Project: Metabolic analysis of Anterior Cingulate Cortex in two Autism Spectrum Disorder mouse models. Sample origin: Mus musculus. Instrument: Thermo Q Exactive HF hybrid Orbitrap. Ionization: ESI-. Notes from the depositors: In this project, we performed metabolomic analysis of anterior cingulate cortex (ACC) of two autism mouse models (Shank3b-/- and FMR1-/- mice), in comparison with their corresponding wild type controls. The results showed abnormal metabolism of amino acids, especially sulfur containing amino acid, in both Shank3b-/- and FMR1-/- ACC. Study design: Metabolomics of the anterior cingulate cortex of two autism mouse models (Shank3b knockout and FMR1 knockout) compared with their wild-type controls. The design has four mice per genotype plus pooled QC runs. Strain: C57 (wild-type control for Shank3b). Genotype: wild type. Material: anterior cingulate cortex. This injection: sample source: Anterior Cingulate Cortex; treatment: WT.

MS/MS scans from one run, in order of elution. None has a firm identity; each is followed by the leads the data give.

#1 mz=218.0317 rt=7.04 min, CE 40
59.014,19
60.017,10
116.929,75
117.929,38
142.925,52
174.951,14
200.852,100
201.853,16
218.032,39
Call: Reads as inorganic or metal-containing ion. The spectrum may be mixed.

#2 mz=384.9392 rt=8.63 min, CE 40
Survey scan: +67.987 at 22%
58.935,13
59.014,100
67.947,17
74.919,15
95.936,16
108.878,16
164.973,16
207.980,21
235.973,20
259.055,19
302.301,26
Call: Reads as inorganic or metal-containing ion.

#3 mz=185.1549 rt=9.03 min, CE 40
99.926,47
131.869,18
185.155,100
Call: Composition C11H21O2-; not identified further. A better scan would help confirm this. The spectrum may be mixed.

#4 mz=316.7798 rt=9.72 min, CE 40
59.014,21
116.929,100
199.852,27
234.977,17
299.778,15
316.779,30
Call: Reads as inorganic or metal-containing ion. The spectrum may be mixed.

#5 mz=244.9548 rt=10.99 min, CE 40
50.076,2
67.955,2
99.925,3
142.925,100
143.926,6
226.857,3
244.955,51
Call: Candidate ion formulas, none certain: C5H5BrF3N2O-, score 0.98. The first would be C5H6BrF3N2O as [M-H]-. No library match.

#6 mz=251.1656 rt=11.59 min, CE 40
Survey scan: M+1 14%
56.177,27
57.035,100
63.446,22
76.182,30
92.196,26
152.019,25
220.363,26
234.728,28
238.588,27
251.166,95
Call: Composition C15H23O3-; not identified further. A better scan would help confirm this. Much of the strong signal is not assigned to this ion.

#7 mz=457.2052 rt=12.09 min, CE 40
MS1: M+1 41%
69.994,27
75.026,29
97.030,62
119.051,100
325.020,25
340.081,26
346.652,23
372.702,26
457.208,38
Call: Candidate ion formulas, none certain: C17H33N2O12-, score 0.36. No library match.

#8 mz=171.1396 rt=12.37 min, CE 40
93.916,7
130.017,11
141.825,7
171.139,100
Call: Best ion formula, uncertain: C10H19O2-. The spectrum may be mixed.

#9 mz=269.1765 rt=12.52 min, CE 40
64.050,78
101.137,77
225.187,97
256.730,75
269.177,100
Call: Best ion formula, uncertain: C15H25O4-. The spectrum may be mixed.

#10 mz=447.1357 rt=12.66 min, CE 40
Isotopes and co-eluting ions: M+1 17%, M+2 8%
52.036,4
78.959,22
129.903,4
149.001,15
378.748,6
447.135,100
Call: Candidate ion formulas, none certain: C19H29O8P2-, score 0.53. The first would be C19H30O8P2 as [M-H]-. Assuming C19H29O8P2-: fragments: 149.001 C4H6O4P-, 78.959 O3P-. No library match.

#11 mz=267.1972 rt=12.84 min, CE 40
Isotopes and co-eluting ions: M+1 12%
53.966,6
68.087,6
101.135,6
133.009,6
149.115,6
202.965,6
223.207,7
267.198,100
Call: Best ion formula, uncertain: C16H27O3-.

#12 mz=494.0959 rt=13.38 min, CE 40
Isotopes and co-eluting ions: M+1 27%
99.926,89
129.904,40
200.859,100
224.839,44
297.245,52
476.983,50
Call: Reads as inorganic or metal-containing ion.

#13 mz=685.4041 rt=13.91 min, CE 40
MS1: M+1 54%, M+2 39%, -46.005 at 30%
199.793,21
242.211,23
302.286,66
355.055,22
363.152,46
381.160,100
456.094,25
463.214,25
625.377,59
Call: Formula: undetermined. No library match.

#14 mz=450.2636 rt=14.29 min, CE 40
78.959,18 = O3P-
79.095,8
253.218,100 = C16H29O2- (loss of C5H12NO5P)
302.297,10
360.716,9
Call: Probably LPE 16:1, C21H42NO7P, as [M-H]-.

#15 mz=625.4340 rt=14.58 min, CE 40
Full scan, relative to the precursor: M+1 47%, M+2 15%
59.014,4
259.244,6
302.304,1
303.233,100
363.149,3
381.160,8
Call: Candidate ion formulas, none certain: C35H61O9-, score 0.88. The first would be C35H62O9 as [M-H]-. Assuming C35H61O9-: peaks explained: 303.233 C20H31O2-, 259.244 C19H31-. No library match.

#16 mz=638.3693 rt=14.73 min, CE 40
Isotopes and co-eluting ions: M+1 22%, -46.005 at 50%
59.014,20 = C2H3O2-
78.959,16 = O3P-
101.025,100 = C4H5O3-
172.951,5
224.071,7 = C7H15NO5P-
227.158,4
255.234,39 = C16H31O2-
262.068,5
302.295,17
342.996,5
461.547,5
480.310,18 = C23H47NO7P- (loss of C7H10O4)
564.333,14 = C27H51NO9P- (loss of C3H6O2)
638.372,5 = precursor
Call: Best ion formula, uncertain: C30H57NO11P-. Another ion of the same compound would help confirm this.

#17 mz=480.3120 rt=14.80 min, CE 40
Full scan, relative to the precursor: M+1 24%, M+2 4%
78.959,16 = O3P-
152.996,2
168.044,3
224.070,7 = C7H15NO5P-
242.081,2
255.234,100 = C16H31O2-
255.299,1
283.256,1
480.310,31 = precursor
Call: Ion C23H47NO7P-, likely [M-H]- of C23H48NO7P; structure open. Likely class: Glycerophospholipids.
Chance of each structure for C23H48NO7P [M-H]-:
0.30 CCCCCCCCCCCCCCCC(=O)OCC(O)COP(=O)(O)OCCN(C)C
0.70 other

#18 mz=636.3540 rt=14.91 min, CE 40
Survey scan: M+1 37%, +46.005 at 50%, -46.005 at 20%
59.014,21 = C2H3O2-
78.959,40 = O3P-
79.062,9
83.051,15 = C5H7O-
84.972,10
87.045,9 = C4H7O2-
111.046,18 = C6H7O2-
115.099,10
129.056,100 = C6H9O3-
152.997,19 = C3H6O5P-
174.867,8
196.040,12 = C5H11NO5P-
210.143,10
210.165,9
277.767,9
283.265,72 = C18H35O2-
301.324,10
302.309,20
480.311,33 = C23H47NO7P- (loss of C7H8O4)
592.363,20 = C29H55NO9P- (loss of CO2)
636.356,22 = precursor
Call: Composition C30H55NO11P-; not identified further. A better scan would help confirm this.

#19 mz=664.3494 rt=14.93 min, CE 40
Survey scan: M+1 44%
59.014,13 = C2H3O2-
59.957,10
78.959,73 = O3P-
83.874,10
101.132,12
105.951,9
127.041,15 = C6H7O3-
152.928,11
152.996,100 = C3H6O5P-
249.203,10
255.232,12
283.265,49 = C18H35O2-
437.268,45 = C21H42O7P-
Call: A weak lead: PS 25:2;O2, C31H56NO12P, [M-H]-.
